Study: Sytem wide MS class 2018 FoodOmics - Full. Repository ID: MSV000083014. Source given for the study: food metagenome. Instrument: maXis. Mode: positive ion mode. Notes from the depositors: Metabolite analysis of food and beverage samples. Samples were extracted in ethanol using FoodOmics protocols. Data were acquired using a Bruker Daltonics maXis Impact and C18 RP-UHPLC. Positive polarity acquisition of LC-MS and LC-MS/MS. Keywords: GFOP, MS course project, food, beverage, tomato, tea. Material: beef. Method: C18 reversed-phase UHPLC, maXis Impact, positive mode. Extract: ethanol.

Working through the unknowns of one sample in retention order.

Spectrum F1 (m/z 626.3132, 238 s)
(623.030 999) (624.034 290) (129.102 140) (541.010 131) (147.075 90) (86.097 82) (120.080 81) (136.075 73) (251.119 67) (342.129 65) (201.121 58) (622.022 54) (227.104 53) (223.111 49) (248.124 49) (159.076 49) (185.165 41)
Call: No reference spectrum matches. Formula: undetermined. Low-mass fragments fit 147.075 C5H11N2O3+, 86.097 C5H12N+.

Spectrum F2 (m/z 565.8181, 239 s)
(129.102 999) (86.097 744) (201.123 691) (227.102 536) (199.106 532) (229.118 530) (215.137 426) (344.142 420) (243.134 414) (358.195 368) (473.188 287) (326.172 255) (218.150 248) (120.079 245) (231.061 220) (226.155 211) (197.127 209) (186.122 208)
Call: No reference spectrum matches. Formula: undetermined. Low-mass fragments fit 86.097 C5H12N+.

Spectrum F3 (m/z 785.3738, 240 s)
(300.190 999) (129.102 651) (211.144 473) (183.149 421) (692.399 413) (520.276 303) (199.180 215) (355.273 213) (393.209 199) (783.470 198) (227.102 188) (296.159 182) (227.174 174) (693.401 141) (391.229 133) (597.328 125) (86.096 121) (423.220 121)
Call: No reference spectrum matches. Formula: undetermined. Low-mass fragments fit 86.096 C5H12N+.

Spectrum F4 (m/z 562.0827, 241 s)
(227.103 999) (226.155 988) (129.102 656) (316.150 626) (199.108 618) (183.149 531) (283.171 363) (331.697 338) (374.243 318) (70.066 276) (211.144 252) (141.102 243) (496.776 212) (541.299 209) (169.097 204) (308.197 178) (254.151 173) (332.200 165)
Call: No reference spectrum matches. Formula: undetermined. Low-mass fragments fit 70.066 C4H8N+.

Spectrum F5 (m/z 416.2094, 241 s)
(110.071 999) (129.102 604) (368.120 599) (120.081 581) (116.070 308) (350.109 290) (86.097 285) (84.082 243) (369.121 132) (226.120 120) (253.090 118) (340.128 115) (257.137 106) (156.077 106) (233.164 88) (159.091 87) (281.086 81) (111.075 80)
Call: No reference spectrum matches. Formula: undetermined. Low-mass fragments fit 116.070 C5H10NO2+, 86.097 C5H12N+, 84.082 C5H10N+.

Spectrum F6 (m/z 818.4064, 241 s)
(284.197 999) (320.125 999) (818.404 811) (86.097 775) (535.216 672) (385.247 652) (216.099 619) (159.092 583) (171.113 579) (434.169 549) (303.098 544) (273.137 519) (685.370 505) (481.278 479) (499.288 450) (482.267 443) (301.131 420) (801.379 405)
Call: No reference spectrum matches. Formula: undetermined. Losses from the precursor: NH3 to 801.379. Low-mass fragments fit 86.097 C5H12N+.

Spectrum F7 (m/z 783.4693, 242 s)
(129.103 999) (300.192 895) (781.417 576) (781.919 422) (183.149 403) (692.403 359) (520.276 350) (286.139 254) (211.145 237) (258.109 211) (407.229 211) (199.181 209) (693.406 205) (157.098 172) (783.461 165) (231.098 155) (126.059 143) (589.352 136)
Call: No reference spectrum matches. Formula: undetermined. Losses from the precursor: C3H9NO2 to 692.403.

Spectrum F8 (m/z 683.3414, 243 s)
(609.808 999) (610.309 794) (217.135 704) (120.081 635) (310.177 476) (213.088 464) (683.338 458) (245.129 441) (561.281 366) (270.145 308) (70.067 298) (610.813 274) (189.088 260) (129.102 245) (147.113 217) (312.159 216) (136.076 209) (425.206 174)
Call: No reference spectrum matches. Formula: undetermined. Low-mass fragments fit 70.067 C4H8N+.

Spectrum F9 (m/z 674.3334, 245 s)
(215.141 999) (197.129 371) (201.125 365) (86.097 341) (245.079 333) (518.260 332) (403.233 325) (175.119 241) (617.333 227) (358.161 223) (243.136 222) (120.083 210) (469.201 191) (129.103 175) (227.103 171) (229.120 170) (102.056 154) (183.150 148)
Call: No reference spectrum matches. Formula: undetermined. Low-mass fragments fit 102.056 C4H8NO2+, 86.097 C5H12N+.

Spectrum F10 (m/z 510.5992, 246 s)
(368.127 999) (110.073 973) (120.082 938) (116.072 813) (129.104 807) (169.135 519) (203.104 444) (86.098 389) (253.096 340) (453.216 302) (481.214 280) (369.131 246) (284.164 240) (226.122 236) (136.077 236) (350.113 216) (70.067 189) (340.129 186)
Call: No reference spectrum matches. Formula: undetermined. Low-mass fragments fit 169.135 C9H17N2O+, 116.072 C5H10NO2+, 86.098 C5H12N+.

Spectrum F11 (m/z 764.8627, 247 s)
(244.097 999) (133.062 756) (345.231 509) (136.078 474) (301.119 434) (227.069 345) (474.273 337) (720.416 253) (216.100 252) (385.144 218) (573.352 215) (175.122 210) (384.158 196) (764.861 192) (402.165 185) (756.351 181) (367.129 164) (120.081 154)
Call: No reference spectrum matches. Formula: undetermined.

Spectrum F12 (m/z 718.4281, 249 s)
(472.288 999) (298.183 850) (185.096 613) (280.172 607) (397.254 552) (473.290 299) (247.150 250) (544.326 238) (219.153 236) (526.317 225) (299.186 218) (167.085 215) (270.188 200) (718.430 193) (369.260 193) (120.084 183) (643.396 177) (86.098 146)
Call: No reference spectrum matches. Formula: undetermined. Losses from the precursor: C2H5NO2 to 643.396.

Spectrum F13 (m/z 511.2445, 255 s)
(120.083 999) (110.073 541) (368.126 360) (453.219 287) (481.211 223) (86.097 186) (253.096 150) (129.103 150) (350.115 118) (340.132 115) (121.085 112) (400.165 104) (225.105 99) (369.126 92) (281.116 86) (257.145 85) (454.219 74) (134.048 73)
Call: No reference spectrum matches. Formula: undetermined. Low-mass fragments fit 86.097 C5H12N+.

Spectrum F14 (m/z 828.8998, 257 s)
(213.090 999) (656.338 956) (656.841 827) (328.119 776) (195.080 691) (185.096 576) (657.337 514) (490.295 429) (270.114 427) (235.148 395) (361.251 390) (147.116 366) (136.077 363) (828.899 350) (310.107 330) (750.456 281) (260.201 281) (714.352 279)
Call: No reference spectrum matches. Formula: undetermined.

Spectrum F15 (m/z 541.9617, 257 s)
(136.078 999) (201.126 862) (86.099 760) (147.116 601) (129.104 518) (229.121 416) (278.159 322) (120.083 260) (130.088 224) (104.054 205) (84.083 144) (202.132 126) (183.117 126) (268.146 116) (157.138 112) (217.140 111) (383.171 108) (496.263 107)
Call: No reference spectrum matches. Formula: undetermined. Low-mass fragments fit 130.088 C6H12NO2+.
